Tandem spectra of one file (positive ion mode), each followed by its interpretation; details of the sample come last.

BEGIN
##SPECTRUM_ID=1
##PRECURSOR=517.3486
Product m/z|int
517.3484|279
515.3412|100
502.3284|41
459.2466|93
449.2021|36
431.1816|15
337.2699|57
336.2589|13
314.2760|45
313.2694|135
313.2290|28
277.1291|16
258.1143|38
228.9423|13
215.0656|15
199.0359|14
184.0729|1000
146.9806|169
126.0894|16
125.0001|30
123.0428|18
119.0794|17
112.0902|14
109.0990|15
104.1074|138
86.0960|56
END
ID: Fragments with one fitting formula: 104.1074 C5H14NO+, 86.0960 C5H12N+. RT = 428 s

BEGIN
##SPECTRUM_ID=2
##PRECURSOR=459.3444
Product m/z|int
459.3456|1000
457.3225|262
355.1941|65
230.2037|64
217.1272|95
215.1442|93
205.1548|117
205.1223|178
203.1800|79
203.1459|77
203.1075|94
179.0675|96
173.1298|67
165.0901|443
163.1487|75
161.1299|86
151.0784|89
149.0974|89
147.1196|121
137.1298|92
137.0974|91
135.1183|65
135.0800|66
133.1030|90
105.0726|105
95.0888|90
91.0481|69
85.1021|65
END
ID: Best ion formula, uncertain: C29H47O4+. RT = 430 s

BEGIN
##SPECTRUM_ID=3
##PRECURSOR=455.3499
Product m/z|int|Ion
315.2799|39|
314.2760|226|
313.2732|1000|C19H37O3+
282.2780|180|
239.2355|42|C16H31O+
219.1730|48|C15H23O+
205.1572|76|
205.1250|30|
203.1817|49|
201.1641|99|C15H21+
198.0524|31|
189.1638|49|C14H21+
187.1506|39|
175.1480|47|C13H19+
173.1331|35|
159.1157|88|C12H15+
155.0110|132|
149.1313|73|C11H17+
147.1193|54|
135.1167|88|C10H15+
124.0161|43|
123.1134|31|
119.0880|47|
109.0997|57|
107.0872|30|
105.0701|60|C8H9+
98.9856|64|
95.0846|32|
END
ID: The ion is C30H47O3+. A better scan would help confirm this. RT = 431 s.
Possible structures (probability): 0.07 Triptotriterpenic acid A, CC1(C(=O)O)CC(O)C2(C)CCC3(C)C(=CCC4C5(C)CCC(O)C(C)(C)C5CCC43C)C2C1 as [M+H-H2O]+ | 0.03 Abruslactone A, CC12CC(OC1=O)C1(C)CCC3(C)C(=CCC4C5(C)CCC(O)C(C)(C)C5CCC43C)C1C2 as [M+H]+ | 0.90 other

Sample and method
Sample origin: Homo sapiens and Solanum lycopersicum mixture
Mass spectrometer: maXis
Run details: material: mixture of human serum (NIST SRM 1950), human fecal extracts and tomato seedling extract; serum percent: 25; extract: 70/30 methanol/water, SPE Oasis HLB
Project: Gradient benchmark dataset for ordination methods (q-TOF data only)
